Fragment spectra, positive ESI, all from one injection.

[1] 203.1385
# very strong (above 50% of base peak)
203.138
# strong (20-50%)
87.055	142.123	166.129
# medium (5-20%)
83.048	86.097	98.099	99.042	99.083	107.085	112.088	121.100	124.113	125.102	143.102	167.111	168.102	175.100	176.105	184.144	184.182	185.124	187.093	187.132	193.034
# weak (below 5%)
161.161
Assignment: Ion formula probably C9H19N2O3+. RT = 2.4 min

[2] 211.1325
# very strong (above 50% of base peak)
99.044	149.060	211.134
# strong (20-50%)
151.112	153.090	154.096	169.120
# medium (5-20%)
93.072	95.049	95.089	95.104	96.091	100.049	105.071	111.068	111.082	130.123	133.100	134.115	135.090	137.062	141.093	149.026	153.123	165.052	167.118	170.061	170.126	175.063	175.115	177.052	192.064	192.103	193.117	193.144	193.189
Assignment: The ion is C12H19O3+. Some main peaks are unassigned, so the spectrum may be mixed. RT = 2.4 min

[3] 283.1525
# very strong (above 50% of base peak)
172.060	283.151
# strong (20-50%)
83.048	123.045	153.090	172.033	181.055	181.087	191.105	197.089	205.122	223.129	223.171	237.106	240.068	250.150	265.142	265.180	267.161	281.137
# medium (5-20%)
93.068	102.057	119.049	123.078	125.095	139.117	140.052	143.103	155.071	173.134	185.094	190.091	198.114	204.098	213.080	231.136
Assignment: Ion formula probably C15H23O5+. A better scan would help confirm this. RT = 2.5 min

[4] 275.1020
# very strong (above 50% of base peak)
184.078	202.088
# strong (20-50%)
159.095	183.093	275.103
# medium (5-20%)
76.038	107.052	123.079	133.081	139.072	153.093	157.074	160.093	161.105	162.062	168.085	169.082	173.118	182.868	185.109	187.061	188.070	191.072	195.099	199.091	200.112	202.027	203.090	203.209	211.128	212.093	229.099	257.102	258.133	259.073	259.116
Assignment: Ion C14H15N2O4+, likely [M+H]+ of C14H14N2O4; structure open. A better scan would help confirm this. RT = 2.4 min.
Structure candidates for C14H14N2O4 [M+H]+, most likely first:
  CC1(C(=O)O)NC(C(=O)O)Cc2c1[nH]c1ccccc21 (0.14)
  O=C(O)CC1NC(C(=O)O)Cc2c1[nH]c1ccccc21 (in silico) (0.10)
  other (0.76)
Peaks:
  m/z 76.038 C2H6NO2+
  m/z 123.079 C8H11O+
  m/z 183.093 C12H11N2+
  m/z 184.078 C12H10NO+
  m/z 185.109 C12H13N2+
  m/z 188.070 C11H10NO2+
  m/z 191.072 C11H11O3+
  m/z 202.088 C12H12NO2+
  m/z 229.099 C13H13N2O2+
  m/z 259.073 C13H11N2O4+
  m/z 275.103 precursor

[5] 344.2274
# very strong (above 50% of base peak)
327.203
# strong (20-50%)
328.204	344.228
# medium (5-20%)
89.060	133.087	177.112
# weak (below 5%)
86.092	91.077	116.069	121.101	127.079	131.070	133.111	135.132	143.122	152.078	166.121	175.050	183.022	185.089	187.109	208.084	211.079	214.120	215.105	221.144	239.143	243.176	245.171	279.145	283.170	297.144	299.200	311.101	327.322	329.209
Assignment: Ion formula probably C14H34NO8+. This ion alone may not settle the call. RT = 2.3 min.
Peaks:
  m/z 89.060 C4H9O2+
  m/z 133.087 C6H13O3+
  m/z 177.112 C8H17O4+
  m/z 327.203 C14H31O8+
  m/z 344.228 precursor

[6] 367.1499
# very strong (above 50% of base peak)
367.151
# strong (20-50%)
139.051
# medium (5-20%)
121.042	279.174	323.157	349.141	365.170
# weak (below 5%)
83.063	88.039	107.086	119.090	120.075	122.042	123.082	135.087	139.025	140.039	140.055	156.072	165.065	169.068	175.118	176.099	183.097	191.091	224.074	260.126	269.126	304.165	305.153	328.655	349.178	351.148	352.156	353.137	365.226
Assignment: Mass differences fit H2O to 349.141. Fragments with one fitting formula: 107.086 C8H11+, 88.039 C3H6NO2+. RT = 2.4 min

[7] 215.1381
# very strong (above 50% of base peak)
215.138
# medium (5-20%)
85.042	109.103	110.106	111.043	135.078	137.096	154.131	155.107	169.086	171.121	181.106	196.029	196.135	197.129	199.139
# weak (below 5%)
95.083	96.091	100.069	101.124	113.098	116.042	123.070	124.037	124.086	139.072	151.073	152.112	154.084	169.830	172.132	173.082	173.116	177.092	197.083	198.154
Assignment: Mass differences fit H2O to 197.129, HNCO to 172.132. Fragments with one fitting formula: 109.103 C8H13+. RT = 2.3 min

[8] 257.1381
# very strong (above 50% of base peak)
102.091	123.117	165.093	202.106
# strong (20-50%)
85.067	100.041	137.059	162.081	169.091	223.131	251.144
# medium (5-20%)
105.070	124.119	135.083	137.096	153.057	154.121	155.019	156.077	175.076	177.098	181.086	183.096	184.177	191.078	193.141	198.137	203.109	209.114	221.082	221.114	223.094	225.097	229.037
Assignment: Ion formula probably C13H21O5+. A better scan would help confirm this. Some main peaks are unassigned, so the spectrum may be mixed. RT = 2.3 min

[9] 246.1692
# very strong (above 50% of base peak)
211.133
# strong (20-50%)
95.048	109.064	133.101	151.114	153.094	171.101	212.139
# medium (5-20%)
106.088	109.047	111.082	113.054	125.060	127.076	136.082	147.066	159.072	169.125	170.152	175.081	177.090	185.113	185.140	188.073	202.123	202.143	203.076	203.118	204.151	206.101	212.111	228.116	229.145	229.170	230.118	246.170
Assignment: Ion formula probably C12H24NO4+. RT = 2.3 min

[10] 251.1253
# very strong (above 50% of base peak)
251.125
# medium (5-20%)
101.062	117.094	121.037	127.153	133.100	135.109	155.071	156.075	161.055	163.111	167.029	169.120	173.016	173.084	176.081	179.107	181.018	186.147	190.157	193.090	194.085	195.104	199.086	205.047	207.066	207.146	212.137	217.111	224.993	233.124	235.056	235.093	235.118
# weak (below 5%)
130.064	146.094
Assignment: Ion formula probably C12H20NaO4+. A better scan would help confirm this. RT = 2.3 min

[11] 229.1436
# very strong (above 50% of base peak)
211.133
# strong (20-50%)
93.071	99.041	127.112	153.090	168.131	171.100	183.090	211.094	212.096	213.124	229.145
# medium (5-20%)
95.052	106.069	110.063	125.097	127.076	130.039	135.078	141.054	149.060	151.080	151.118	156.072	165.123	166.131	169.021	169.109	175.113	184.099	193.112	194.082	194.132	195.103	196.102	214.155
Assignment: Ion formula probably C12H21O4+. Some main peaks are unassigned, so the spectrum may be mixed. RT = 2.3 min

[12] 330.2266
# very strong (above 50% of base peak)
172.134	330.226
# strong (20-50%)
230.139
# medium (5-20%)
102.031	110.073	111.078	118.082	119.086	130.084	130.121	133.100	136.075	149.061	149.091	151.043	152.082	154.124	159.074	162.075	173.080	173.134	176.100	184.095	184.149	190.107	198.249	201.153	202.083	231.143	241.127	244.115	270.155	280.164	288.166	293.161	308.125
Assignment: Ion formula probably C17H32NO5+. A better scan would help confirm this. RT = 2.4 min.
Structure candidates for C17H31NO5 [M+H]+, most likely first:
  CCOC(=O)CCC(=O)OC1CC(C)(C)N(CCO)C(C)(C)C1 (in silico) (0.12)
  other (0.88)
Peaks:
  m/z 119.086 C9H11+
  m/z 130.121 C7H16NO+
  m/z 133.100 C10H13+
  m/z 136.075 C8H10NO+
  m/z 149.061 C9H9O2+
  m/z 154.124 C9H16NO+
  m/z 162.075 C6H12NO4+
  m/z 172.134 C9H18NO2+
  m/z 173.080 C8H13O4+
  m/z 173.134 C13H17+
  m/z 184.095 C9H14NO3+
  m/z 190.107 C8H16NO4+
  m/z 230.139 C11H20NO4+
  m/z 330.226 precursor

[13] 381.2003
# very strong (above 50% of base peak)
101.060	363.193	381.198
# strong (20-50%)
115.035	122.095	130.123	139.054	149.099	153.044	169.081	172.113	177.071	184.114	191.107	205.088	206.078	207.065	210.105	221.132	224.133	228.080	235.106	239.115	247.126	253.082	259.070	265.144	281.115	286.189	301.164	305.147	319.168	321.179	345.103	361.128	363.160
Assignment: Mass differences fit H2O to 363.193, C2H4O2 to 321.179. Formula candidates: C19H29N2O6+, score 0.80. Top candidate: [M+H]+ of C19H28N2O6. Assuming C19H29N2O6+: fragments: 363.193 C19H27N2O5+, 321.179 C17H25N2O4+, 319.168 C17H23N2O4+, 305.147 C16H21N2O4+, 301.164 C15H25O6+, 265.144 C15H21O4+, 253.082 C11H13N2O5+, 247.126 C10H19N2O5+, 235.106 C12H15N2O3+, 221.132 C17H17+, 207.065 C11H11O4+, 191.107 C12H15O2+, 184.114 C13H14N+, 177.071 C14H9+, 172.113 C12H14N+, 169.081 C4H13N2O5+, 139.054 C11H7+, 130.123 C7H16NO+, 122.095 C8H12N+, 101.060 C5H9O2+. RT = 2.5 min

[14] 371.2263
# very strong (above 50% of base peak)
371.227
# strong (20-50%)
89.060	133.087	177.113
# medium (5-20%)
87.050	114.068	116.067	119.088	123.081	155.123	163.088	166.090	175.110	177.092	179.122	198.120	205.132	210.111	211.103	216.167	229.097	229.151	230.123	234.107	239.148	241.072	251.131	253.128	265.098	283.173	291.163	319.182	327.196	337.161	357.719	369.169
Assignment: Ion formula probably C16H35O9+. RT = 2.5 min

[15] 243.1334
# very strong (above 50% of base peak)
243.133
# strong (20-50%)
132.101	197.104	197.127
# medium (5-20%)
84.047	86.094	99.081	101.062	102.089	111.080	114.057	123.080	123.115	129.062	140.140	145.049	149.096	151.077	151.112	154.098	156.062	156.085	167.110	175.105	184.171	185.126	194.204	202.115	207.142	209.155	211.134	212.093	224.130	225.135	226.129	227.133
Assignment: Ion formula probably C11H19N2O4+. RT = 2.4 min

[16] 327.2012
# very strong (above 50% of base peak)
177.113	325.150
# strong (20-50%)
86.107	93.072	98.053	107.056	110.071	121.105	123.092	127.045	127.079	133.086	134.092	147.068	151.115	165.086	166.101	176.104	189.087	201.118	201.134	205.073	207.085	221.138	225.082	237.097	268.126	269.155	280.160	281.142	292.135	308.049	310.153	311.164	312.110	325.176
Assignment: Mass differences fit C3H9N to 268.126. RT = 2.3 min

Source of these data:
Sample origin: Homo sapiens
Acquired on: maXis
Preparation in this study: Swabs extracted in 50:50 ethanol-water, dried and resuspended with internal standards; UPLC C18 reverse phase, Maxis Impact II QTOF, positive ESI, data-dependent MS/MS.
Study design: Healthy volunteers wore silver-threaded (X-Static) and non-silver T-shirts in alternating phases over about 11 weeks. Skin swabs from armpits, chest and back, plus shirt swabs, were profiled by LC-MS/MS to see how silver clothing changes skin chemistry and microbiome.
Clinical group: healthy
Time: Week 11
Material: skin swab, lower back
Method: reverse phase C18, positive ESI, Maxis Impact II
Title: Lululemon clothes study
Repository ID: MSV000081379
